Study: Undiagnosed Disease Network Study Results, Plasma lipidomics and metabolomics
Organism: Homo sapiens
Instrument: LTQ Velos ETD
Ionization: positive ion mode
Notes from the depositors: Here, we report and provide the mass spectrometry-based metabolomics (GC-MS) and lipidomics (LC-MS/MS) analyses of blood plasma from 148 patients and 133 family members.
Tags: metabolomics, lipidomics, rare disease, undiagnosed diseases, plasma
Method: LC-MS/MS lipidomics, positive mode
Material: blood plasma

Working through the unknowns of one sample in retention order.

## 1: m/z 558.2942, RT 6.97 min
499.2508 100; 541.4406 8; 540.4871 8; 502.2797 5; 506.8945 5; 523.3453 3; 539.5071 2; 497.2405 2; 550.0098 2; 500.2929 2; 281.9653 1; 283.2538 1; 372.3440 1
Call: Ion formula C26H50KNO7P+; adduct and structure open. This ion alone may not settle the call.

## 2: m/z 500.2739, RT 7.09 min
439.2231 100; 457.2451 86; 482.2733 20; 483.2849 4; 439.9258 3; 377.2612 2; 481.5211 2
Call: Ion formula C23H44NNaO7P+; adduct and structure open. This scan alone may not settle the call.

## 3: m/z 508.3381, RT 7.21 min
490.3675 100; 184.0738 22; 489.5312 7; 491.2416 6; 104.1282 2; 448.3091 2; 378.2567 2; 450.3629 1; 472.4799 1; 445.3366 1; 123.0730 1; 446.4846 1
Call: Best ion formula, uncertain: C25H51NO7P+. This scan alone may not settle the call. Some main peaks are unassigned, so the spectrum may be mixed.

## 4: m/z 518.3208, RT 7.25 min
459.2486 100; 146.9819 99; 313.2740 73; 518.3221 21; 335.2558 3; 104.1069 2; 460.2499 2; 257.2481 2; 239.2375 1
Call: Tentatively the lipid LPC 16:0 (C24H50NO7P, [M+Na]+). (p = 0.64).
Annotated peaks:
- 518.3221 precursor
- 459.2486 C21H41NaO7P+ (loss of C3H9N)
- 313.2740 C19H37O3+
- 146.9819 C2H5NaO4P+

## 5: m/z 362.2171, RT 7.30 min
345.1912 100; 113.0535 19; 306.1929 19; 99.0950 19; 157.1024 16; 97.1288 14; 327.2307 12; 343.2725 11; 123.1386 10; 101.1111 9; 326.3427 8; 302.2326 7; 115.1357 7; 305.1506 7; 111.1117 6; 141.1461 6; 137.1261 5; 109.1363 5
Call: Ion formula C17H32NO7+; adduct and structure open. This scan alone may not settle the call.

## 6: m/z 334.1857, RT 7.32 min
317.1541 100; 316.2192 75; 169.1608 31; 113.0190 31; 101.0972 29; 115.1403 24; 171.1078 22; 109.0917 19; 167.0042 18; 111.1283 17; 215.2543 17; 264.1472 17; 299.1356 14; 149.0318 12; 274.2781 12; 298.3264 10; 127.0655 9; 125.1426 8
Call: Ion formula C15H28NO7+; adduct and structure open. This scan alone may not settle the call.

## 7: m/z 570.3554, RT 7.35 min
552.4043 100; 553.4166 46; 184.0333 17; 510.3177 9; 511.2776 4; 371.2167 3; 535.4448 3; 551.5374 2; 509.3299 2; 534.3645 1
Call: Ion formula C30H53NO7P+; adduct and structure open. This scan alone may not settle the call. Some main peaks are unassigned, so the spectrum may be mixed.

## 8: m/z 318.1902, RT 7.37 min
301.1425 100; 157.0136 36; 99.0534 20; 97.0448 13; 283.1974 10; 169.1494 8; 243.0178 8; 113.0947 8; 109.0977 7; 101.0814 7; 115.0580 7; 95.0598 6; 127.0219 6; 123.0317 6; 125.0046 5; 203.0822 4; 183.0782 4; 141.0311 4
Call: Ion formula C15H28NO6+; adduct and structure open. This scan alone may not settle the call. Some main peaks are unassigned, so the spectrum may be mixed.

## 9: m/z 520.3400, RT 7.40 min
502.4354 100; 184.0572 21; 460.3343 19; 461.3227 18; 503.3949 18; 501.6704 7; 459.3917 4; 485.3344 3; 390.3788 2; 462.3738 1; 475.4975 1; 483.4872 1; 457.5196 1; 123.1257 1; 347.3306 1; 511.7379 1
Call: Ion formula C26H51NO7P+; adduct and structure open. This scan alone may not settle the call. Some main peaks are unassigned, so the spectrum may be mixed.

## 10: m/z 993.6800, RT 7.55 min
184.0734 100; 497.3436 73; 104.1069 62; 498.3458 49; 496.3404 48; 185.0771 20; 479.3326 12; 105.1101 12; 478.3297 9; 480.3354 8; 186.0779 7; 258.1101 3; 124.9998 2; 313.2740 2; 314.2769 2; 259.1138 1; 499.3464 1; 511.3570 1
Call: Best ion formula, uncertain: C48H101N2O14P2+. The selected precursor is its M+2 isotope peak. (p = 0.54)

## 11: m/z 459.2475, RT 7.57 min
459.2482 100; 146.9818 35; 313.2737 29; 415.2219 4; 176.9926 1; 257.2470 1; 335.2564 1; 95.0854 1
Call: Tentatively C=COP(=O)(O)OCC(O)COC(=O)CCCCCCCCCCCCCCC or a related isomer (C21H41O7P, [M+Na]+). (p = 0.51).
Annotated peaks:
- 459.2482 precursor
- 415.2219 C19H37NaO6P+ (loss of C2H4O)
- 313.2737 C19H37O3+
- 146.9818 C2H5NaO4P+
Structure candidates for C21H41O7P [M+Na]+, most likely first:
- 25% C=COP(=O)(O)OCC(O)COC(=O)CCCCCCCCCCCCCCC
- 10% CCCCCCCCCCCCCCCC(=O)OCC(O)COP1(=O)OCCO1 (in silico)
- 65% none of these

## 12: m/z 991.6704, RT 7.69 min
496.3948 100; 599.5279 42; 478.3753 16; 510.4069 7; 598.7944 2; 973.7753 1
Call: Ion formula C48H101N2O14P2+; adduct and structure open. This scan alone may not settle the call. (p = 0.96).
Annotated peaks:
- 599.5279 C35H72N2O3P+
- 510.4069 C30H57NO3P+
- 496.3948 C36H50N+
- 478.3753 C25H52NO7+

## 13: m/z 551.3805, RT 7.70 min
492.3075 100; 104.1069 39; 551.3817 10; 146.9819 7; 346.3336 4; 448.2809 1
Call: Losses from the precursor: C3H9N to 492.3075. Fragments with one fitting formula: 104.1069 C5H14NO+. No confident formula. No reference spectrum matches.

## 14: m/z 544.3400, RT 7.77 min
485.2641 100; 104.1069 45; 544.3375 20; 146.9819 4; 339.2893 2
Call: Probably LPC 20:4, C28H50NO7P, as [M+H]+. (p = 0.87).
Annotated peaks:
- 544.3375 precursor
- 485.2641 C25H42O7P+ (loss of C3H9N)
- 104.1069 C5H14NO+

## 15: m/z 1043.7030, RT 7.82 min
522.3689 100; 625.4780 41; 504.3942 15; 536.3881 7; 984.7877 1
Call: Ion formula C52H105N2O14P2+; adduct and structure open. This scan alone may not settle the call. Some main peaks are unassigned, so the spectrum may be mixed.
